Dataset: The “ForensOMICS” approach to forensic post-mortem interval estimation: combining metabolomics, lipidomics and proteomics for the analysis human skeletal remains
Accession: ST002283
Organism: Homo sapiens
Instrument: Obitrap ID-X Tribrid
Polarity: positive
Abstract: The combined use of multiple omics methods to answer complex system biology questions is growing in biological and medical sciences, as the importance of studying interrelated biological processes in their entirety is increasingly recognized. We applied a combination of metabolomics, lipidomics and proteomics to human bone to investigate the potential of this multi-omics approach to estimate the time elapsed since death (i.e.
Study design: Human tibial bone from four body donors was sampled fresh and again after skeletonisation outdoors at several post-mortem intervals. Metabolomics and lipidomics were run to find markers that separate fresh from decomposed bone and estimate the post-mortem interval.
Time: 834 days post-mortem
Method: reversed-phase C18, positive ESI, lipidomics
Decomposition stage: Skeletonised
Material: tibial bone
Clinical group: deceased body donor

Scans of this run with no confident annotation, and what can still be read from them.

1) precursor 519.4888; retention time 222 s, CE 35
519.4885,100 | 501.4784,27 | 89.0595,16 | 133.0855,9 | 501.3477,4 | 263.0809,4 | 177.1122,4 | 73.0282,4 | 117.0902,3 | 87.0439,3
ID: Losses from the precursor: H2O to 501.4784. By mass alone: 89.0595 C4H9O2+, 87.0439 C4H7O2+, 73.0282 C3H5O2+. Commonly read as 89.0595 (polyethylene glycol unit), though other structures fit. The spectrum may be mixed.

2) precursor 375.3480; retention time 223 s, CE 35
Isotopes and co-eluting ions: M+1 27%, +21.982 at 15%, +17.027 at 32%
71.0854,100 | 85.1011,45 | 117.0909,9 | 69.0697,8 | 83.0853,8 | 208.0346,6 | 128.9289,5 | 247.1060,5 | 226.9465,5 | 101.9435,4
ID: Best ion formula, uncertain: C22H47O4+. A better scan would help confirm this. Estimated probability 0.83.
Peaks: 69.0697 = C5H9+; 71.0854 = C5H11+; 83.0853 = C6H11+; 85.1011 = C6H13+; 117.0909 = C6H13O2+

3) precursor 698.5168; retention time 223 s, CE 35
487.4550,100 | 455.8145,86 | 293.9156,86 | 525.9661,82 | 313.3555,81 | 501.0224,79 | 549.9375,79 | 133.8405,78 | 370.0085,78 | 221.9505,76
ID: Best ion formula, uncertain: C39H72NO9+. A better scan would help confirm this. Some main peaks are unassigned, so the spectrum may be mixed.

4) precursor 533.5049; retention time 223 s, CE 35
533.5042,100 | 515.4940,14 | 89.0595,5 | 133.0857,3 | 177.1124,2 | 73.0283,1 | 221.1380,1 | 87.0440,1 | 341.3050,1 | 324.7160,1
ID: Losses from the precursor: H2O to 515.4940. By mass alone: 89.0595 C4H9O2+, 87.0440 C4H7O2+, 73.0283 C3H5O2+. Commonly read as 89.0595 (polyethylene glycol unit), though other structures fit. The spectrum may be mixed.

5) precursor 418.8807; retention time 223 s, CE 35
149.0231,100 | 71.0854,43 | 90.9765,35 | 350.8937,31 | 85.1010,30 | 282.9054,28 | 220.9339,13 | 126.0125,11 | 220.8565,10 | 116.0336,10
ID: By mass alone: 116.0336 C4H6NO3+, 85.1010 C6H13+, 71.0854 C5H11+. The spectrum may be mixed.

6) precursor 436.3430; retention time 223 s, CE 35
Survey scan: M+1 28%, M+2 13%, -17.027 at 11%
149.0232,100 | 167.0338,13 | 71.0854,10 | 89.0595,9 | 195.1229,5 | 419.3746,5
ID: Likely formula C26H42O4 ([M+NH4]+, ion C26H46NO4+). Estimated probability 0.80.
Peaks: 71.0854 = C5H11+; 149.0232 = C8H5O3+; 167.0338 = C8H7O4+
Possible structures for C26H42O4 [M+NH4]+ (probability): Dinonyl phthalate, CCCCCCCCCOC(=O)c1ccccc1C(=O)OCCCCCCCCC (0.10); dinonan-2-yl benzene-1,3-dicarboxylate, CCCCCCCC(C)OC(=O)c1cccc(C(=O)OC(C)CCCCCCC)c1 (0.03); Di(2,6-dimethyl-4-heptyl) phthalate, CC(C)CC(CC(C)C)OC(=O)c1ccccc1C(=O)OC(CC(C)C)CC(C)C (0.03); something else (0.84)

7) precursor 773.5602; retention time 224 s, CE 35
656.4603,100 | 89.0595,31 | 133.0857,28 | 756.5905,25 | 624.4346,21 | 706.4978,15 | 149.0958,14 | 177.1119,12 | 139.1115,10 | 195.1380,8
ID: By mass alone: 149.0958 C10H13O+, 139.1115 C9H15O+, 89.0595 C4H9O2+. Commonly read as 89.0595 (polyethylene glycol unit), though other structures fit. The spectrum may be mixed.

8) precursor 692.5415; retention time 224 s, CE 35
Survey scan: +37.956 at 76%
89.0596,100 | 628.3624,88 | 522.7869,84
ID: Best ion formula, uncertain: C39H71N4O6+. The selected precursor is its M+1 isotope peak.

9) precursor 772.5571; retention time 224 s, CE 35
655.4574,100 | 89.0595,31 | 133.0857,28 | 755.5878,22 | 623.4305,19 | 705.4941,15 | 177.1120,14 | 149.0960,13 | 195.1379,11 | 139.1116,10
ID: By mass alone: 149.0960 C10H13O+, 139.1116 C9H15O+, 89.0595 C4H9O2+. Commonly read as 89.0595 (polyethylene glycol unit), though other structures fit. The spectrum may be mixed.

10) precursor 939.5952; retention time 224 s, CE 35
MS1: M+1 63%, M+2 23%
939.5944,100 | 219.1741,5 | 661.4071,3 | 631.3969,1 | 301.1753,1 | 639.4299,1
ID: Tentatively CC(C)(C)c1cc(CCC(=O)OCC(CO)(COC(=O)CCc2cc(C(C)(C)C)c(O)c(C(C)(C)C)c2)COC(=O)CCc2cc(C(C)(C)C)c(O)c(C(C)(C)C)c2)cc(C(C)(C)C)c1O (C56H84O10, [M+Na]+). Likely class: Benzene and substituted derivatives. Estimated probability 0.62.
Peaks: 219.1741 = C15H23O+; 939.5944 = C56H84NaO10+ (precursor)
Possible structures for C56H84O10 [M+Na]+ (probability): CC(C)(C)c1cc(CCC(=O)OCC(CO)(COC(=O)CCc2cc(C(C)(C)C)c(O)c(C(C)(C)C)c2)COC(=O)CCc2cc(C(C)(C)C)c(O)c(C(C)(C)C)c2)cc(C(C)(C)C)c1O (0.62); something else (0.38)

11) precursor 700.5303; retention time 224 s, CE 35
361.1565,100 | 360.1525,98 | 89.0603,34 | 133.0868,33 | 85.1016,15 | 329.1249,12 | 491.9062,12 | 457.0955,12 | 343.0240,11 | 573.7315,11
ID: By mass alone: 89.0603 C4H9O2+, 85.1016 C6H13+. Commonly read as 89.0603 (polyethylene glycol unit), though other structures fit.

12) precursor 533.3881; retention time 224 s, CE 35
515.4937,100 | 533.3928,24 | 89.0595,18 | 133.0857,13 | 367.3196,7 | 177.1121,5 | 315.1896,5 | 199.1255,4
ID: By mass alone: 89.0595 C4H9O2+. Commonly read as 89.0595 (polyethylene glycol unit), though other structures fit. The spectrum may be mixed.

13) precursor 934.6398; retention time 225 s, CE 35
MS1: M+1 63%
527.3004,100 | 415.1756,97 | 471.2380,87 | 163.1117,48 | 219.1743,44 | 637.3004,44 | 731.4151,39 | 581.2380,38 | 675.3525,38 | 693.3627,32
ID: Tentatively CC(C)(C)c1cc(CCC(=O)OCC(CO)(COC(=O)CCc2cc(C(C)(C)C)c(O)c(C(C)(C)C)c2)COC(=O)CCc2cc(C(C)(C)C)c(O)c(C(C)(C)C)c2)cc(C(C)(C)C)c1O (C56H84O10, [M+NH4]+). Estimated probability 0.53.
Peaks: 163.1117 = C11H15O+; 219.1743 = C15H23O+; 415.1756 = C23H27O7+; 471.2380 = C27H35O7+; 527.3004 = C31H43O7+; 581.2380 = C32H37O10+; 637.3004 = C36H45O10+; 693.3627 = C40H53O10+
Possible structures for C56H84O10 [M+NH4]+ (probability): CC(C)(C)c1cc(CCC(=O)OCC(CO)(COC(=O)CCc2cc(C(C)(C)C)c(O)c(C(C)(C)C)c2)COC(=O)CCc2cc(C(C)(C)C)c(O)c(C(C)(C)C)c2)cc(C(C)(C)C)c1O (0.53); something else (0.47)

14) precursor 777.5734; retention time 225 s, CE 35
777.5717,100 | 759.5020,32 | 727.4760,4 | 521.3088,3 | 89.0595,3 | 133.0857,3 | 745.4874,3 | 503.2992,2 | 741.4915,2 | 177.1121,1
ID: Best ion formula, uncertain: C40H82NaO12+. Another ion of the same compound would help confirm this. The spectrum may be mixed.

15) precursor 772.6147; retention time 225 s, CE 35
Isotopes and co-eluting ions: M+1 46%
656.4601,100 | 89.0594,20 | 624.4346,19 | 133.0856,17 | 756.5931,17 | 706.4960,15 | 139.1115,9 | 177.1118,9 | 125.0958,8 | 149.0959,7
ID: Composition C40H86NO12+; not identified further. A better scan would help confirm this. Some main peaks are unassigned, so the spectrum may be mixed.

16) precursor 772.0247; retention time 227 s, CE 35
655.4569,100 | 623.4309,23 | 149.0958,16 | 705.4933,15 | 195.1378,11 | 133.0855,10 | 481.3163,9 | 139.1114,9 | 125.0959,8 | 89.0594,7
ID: By mass alone: 149.0958 C10H13O+, 139.1114 C9H15O+, 125.0959 C8H13O+, 89.0594 C4H9O2+. The spectrum may be mixed.

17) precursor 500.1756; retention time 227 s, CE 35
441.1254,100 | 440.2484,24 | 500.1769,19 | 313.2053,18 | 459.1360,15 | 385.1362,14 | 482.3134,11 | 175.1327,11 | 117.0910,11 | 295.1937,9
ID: By mass alone: 117.0910 C6H13O2+. The spectrum may be mixed.

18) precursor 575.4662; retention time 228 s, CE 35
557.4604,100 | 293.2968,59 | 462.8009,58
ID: Best ion formula, uncertain: C36H63O5+. A better scan would help confirm this. The spectrum may be mixed.

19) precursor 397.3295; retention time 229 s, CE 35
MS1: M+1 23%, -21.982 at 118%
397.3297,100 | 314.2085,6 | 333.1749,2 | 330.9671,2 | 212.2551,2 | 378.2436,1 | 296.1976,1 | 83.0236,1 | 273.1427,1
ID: Best ion formula, uncertain: C22H46NaO4+. Another ion of the same compound would help confirm this.

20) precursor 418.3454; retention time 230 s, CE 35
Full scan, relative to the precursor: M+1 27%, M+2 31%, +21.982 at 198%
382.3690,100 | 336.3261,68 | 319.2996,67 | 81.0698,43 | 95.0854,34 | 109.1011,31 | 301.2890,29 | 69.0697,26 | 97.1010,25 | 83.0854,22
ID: Tentative formulas, best first: C24H49ClNO2+ (score 0.17, explains 86%). Losses from the precursor: HCl to 382.3690. By mass alone: 109.1011 C8H13+, 97.1010 C7H13+, 95.0854 C7H11+, 83.0854 C6H11+, 81.0698 C6H9+, 69.0697 C5H9+.

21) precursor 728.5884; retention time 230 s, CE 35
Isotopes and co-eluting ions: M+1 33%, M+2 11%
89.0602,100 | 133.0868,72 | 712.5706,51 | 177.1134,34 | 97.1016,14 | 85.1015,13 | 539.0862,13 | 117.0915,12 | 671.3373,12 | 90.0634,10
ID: Composition C38H82NO11+; not identified further. A better scan would help confirm this.

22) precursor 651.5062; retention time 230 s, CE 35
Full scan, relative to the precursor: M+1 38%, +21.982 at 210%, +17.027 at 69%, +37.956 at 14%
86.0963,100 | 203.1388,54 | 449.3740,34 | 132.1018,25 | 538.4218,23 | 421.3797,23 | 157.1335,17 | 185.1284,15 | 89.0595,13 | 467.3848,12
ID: Best ion formula, uncertain: C36H67N4O6+. Estimated probability 0.66.
Peaks: 86.0963 = C5H12N+; 132.1018 = C6H14NO2+; 157.1335 = C8H17N2O+; 185.1284 = C9H17N2O2+; 203.1388 = C9H19N2O3+; 421.3797 = C26H49N2O2+; 449.3740 = C27H49N2O3+; 467.3848 = C27H51N2O4+; 538.4218 = C30H56N3O5+

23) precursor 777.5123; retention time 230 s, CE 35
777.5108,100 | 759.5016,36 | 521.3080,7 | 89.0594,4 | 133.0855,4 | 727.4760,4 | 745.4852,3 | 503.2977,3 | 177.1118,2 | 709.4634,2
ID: Losses from the precursor: H2O to 759.5016. By mass alone: 89.0594 C4H9O2+. The spectrum may be mixed.

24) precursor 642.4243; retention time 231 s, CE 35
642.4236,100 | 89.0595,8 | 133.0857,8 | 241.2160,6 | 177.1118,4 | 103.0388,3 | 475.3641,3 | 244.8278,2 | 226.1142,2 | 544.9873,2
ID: Best ion formula, uncertain: C31H64NO10S+. Estimated probability 0.68. The spectrum may be mixed.
Peaks: 89.0595 = C4H9O2+; 103.0388 = C4H7O3+; 177.1118 = C8H17O4+; 241.2160 = C15H29O2+; 475.3641 = C26H51O7+; 642.4236 = C31H64NO10S+ (precursor)
Possible structures for C31H60O10S [M+NH4]+ (probability): CC(=O)SCCCCCCCCCCCOCCOCCOCCOCCOCCOCCOCC(=O)OC(C)(C)C (0.43); something else (0.57)

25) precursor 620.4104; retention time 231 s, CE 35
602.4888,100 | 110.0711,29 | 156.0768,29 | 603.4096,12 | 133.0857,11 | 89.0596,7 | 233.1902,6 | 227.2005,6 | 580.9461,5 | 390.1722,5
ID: By mass alone: 156.0768 C6H10N3O2+, 110.0711 C5H8N3+, 89.0596 C4H9O2+. Commonly read as 110.0711 (histidine immonium), though other structures fit. The spectrum may be mixed.

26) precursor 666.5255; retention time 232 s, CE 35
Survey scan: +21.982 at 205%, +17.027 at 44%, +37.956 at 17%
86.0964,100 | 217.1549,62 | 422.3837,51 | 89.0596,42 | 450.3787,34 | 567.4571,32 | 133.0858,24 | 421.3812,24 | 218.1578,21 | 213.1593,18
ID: Best ion formula, uncertain: C37H69N4O6+. The selected precursor is its M+1 isotope peak. Estimated probability 0.88.

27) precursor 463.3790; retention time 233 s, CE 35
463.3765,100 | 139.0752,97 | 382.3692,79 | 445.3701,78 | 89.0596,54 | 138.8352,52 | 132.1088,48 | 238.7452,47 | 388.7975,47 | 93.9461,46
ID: Best ion formula, uncertain: C29H51O4+. A better scan would help confirm this.

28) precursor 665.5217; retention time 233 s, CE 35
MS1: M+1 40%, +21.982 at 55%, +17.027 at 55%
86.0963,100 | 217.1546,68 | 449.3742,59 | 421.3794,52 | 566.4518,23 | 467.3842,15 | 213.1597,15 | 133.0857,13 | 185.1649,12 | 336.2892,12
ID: Best ion formula, uncertain: C37H69N4O6+. Estimated probability 0.90.
Peaks: 86.0963 = C5H12N+; 185.1649 = C10H21N2O+; 213.1597 = C11H21N2O2+; 217.1546 = C10H21N2O3+; 336.2892 = C21H38NO2+; 421.3794 = C26H49N2O2+; 449.3742 = C27H49N2O3+; 467.3842 = C27H51N2O4+; 566.4518 = C32H60N3O5+ loss of C5H9NO

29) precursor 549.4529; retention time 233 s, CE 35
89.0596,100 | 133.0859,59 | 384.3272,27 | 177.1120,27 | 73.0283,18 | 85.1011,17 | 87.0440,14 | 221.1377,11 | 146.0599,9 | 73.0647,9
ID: By mass alone: 89.0596 C4H9O2+, 87.0440 C4H7O2+, 85.1011 C6H13+, 73.0647 C4H9O+, 73.0283 C3H5O2+. Commonly read as 89.0596 (polyethylene glycol unit), though other structures fit.

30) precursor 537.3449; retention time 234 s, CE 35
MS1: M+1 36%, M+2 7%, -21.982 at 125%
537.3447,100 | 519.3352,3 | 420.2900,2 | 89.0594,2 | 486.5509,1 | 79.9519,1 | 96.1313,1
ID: Best ion formula, uncertain: C34H46N2NaO2+. Another ion of the same compound would help confirm this. Estimated probability 0.73.
Peaks: 420.2900 = C28H38NO2+; 519.3352 = C34H44N2NaO+ loss of H2O; 537.3447 = C34H46N2NaO2+ (precursor)
